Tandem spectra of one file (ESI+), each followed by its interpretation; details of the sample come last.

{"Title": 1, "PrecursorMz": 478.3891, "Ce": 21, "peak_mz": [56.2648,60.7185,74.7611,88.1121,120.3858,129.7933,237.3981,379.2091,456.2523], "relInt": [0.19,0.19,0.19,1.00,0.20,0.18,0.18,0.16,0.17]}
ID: Ion formula C29H52NO4+; adduct and structure open. Much of the strong signal is not assigned to this ion. RT 3.8 min.

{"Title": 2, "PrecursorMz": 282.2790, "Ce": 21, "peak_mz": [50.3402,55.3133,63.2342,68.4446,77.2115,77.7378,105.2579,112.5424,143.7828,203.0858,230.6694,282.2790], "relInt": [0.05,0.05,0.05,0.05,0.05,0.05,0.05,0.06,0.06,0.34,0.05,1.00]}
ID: Ion formula C18H36NO+; adduct and structure open. This ion alone may not settle the call. RT 3.9 min.

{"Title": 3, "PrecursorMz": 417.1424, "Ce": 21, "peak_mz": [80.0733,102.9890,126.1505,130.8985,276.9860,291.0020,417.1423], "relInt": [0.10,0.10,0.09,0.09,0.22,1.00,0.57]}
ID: Ranked ion formulas (unconfirmed): C17H26N2O8P+, score 0.10. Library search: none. RT 4.0 min.

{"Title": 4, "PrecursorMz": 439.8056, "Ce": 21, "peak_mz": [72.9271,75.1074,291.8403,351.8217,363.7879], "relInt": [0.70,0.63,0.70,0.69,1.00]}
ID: Reads as inorganic or metal-containing ion. Confidence 0.65. RT 4.2 min.

{"Title": 5, "PrecursorMz": 216.1958, "Ce": 21, "peak_mz": [83.0922,109.8602,119.9078,173.0808,184.1696,198.1853,202.0899,216.1960], "relInt": [0.11,0.12,0.11,0.19,0.64,1.00,0.17,0.64], "ion": ["","","","","C11H22NO+ (loss of CH4O)","C12H24NO+ (loss of H2O)","","C12H26NO2+ precursor"]}
ID: Ion C12H26NO2+, likely [M+H]+ of C12H25NO2; structure open. Confidence 0.89. RT 4.2 min.

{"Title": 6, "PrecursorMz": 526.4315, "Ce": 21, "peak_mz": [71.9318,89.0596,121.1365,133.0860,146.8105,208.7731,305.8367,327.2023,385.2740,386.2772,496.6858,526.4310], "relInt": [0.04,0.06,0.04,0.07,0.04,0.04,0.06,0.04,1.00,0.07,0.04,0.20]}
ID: Tentative composition C27H60NO8+. This spectrum alone may not be enough to confirm it. Much of the strong signal is not assigned to this ion. The spectrum may be mixed. RT 4.3 min.

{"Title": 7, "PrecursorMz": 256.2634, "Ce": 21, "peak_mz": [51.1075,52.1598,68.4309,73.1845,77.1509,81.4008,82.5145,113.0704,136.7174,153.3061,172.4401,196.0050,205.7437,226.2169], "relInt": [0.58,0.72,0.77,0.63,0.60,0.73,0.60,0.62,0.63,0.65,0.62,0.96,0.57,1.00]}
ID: Ion formula C16H34NO+; adduct and structure open. Much of the strong signal is not assigned to this ion. RT 4.3 min.

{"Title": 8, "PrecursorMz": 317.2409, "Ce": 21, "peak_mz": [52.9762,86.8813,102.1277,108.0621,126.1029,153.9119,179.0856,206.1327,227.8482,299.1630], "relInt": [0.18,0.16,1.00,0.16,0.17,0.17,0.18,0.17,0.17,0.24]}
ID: No formula scored well. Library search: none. RT 4.3 min.

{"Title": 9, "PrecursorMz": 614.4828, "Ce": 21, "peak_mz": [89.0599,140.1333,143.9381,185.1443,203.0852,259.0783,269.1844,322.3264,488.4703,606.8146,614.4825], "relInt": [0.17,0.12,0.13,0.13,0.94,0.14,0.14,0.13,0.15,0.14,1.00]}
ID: Tentative composition C31H68NO10+. A better scan would help confirm this. RT 4.3 min.

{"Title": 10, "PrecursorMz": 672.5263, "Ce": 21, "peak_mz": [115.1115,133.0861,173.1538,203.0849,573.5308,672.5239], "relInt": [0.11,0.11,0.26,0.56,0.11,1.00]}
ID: No formula scored well. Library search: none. RT 4.4 min.

{"Title": 11, "PrecursorMz": 315.1743, "Ce": 21, "peak_mz": [72.0001,91.0542,117.0698,121.0647,166.9408,193.1004,297.1626,315.1746], "relInt": [0.01,0.09,1.00,0.01,0.01,0.02,0.01,0.25], "ion": ["","C7H7+","C9H9+","","","","","C23H23O+ precursor"]}
ID: Tentative composition C23H23O+. A better scan would help confirm this. Confidence 0.76. RT 4.5 min.

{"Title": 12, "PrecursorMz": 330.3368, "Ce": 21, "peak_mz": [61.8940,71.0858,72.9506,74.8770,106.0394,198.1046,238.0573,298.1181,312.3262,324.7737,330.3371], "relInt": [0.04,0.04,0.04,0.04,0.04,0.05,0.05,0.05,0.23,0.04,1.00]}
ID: Tentative composition C20H44NO2+. RT 4.5 min.

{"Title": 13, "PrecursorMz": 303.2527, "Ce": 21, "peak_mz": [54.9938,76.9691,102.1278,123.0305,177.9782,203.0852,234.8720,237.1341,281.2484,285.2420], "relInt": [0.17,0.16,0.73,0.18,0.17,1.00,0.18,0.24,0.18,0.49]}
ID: Tentative composition C17H35O4+. Much of the strong signal is not assigned to this ion. RT 4.6 min.

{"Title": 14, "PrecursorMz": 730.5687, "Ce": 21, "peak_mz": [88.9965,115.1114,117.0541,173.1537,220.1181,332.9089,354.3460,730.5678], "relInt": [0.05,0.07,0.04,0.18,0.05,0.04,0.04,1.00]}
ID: No formula scored well. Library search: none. RT 4.6 min.

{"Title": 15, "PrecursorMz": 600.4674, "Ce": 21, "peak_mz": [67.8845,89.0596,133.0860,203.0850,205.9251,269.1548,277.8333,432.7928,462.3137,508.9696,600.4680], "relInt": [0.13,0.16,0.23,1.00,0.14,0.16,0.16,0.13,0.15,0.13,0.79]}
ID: Tentative composition C30H66NO10+. A better scan would help confirm this. RT 4.7 min.

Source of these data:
Source: Homo sapiens; human cytomegalovirus
Mass spectrometer: Thermo Orbitrap Exploris 240
Preparation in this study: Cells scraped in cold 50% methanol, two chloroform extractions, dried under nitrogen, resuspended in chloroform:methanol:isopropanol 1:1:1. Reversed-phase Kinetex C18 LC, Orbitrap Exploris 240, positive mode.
Method: positive mode, reversed phase C18
Treatment: HCMV infection with vehicle (water)
Strain: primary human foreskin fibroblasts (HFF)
Time: 72 hours post infection
Material: cultured primary fibroblast cells
Title: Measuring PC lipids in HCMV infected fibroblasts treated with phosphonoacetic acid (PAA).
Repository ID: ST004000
